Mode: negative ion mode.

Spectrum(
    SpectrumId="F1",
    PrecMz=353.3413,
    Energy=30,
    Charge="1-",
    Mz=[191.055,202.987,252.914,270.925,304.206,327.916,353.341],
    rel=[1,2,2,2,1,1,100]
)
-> Ion formula probably C23H45O2-. This scan alone may not settle the call. RT 4.8 min.

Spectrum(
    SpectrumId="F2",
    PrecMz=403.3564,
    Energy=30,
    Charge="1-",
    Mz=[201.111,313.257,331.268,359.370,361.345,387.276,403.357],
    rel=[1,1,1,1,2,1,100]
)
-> Tentatively 5-henicosylbenzene-1,3-diol, CCCCCCCCCCCCCCCCCCCCCc1cc(O)cc(O)c1 or a related isomer (C27H48O2, [M-H]-). RT 4.8 min.

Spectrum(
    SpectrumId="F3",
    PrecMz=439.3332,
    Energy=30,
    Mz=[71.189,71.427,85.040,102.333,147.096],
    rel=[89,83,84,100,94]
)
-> The ion is C27H48ClO2-. Another ion of the same compound would help confirm this. Some main peaks are unassigned, so the spectrum may be mixed. RT 4.8 min.

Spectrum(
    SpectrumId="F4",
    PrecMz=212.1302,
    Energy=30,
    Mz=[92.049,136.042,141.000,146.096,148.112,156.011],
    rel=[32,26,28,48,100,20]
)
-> No confident formula. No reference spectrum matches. The spectrum may be mixed. RT 4.8 min.

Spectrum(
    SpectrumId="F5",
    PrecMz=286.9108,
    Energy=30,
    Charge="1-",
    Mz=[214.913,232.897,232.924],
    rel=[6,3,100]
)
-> Likely inorganic or metal-containing ion. This scan alone may not settle the call. RT 4.7 min.

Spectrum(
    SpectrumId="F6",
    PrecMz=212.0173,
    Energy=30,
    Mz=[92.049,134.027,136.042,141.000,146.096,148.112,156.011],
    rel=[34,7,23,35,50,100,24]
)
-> No confident formula. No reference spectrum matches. The spectrum may be mixed. RT 4.8 min.

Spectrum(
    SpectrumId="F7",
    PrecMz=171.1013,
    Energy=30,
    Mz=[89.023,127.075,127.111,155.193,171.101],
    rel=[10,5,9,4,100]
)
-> Ion formula probably C9H15O3-. RT 4.8 min.

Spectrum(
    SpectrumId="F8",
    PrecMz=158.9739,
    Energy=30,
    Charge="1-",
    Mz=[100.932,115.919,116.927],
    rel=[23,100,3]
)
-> Likely inorganic or metal-containing ion. RT 4.8 min.

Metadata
Acquired on: Thermo Q Exactive Plus Orbitrap
Study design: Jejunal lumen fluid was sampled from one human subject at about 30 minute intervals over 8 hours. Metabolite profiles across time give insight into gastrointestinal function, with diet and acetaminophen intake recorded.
Run type: pooled QC
Method: CSH, negative mode
Sample: material: Jejunum
Project: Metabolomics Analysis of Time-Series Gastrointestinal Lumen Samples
